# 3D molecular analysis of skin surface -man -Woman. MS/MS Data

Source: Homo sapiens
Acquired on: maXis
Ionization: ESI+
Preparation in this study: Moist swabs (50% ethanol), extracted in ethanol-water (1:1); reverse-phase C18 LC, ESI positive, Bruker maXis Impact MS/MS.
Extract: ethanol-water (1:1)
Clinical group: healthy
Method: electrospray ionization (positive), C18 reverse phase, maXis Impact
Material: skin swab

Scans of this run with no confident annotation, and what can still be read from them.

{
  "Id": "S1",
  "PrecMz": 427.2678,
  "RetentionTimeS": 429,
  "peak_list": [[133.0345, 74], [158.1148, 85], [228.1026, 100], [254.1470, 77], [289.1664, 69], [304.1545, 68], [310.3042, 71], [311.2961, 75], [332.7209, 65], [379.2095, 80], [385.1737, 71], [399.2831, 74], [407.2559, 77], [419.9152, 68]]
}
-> Ion formula probably C20H43O7S+. This ion alone may not settle the call.

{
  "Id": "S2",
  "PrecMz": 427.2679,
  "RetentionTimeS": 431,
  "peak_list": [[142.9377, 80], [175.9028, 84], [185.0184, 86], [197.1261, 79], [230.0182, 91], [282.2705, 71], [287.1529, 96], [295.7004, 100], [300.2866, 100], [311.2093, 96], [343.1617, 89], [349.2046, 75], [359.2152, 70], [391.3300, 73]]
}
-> Ion formula probably C20H43O7S+. This ion alone may not settle the call.

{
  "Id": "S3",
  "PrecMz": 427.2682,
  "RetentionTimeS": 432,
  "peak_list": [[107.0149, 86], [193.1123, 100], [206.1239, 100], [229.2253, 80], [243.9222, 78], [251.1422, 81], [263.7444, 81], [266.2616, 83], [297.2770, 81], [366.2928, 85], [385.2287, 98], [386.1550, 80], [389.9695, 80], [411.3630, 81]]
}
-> Ion formula probably C20H43O7S+. This ion alone may not settle the call.

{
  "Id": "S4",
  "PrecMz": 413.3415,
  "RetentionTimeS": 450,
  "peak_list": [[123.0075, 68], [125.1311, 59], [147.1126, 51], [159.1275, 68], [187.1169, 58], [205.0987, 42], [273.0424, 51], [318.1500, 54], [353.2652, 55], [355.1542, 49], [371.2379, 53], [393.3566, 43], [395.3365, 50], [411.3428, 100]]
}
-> Ion formula probably C28H45O2+.

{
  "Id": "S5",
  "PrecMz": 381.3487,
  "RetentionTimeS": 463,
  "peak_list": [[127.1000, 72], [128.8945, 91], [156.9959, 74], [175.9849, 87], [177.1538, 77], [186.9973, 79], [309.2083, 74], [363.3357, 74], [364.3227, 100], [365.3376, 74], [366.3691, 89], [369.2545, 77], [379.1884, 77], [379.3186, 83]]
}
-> Ion formula probably C23H45N2O2+. Some main peaks are unassigned, so the spectrum may be mixed.
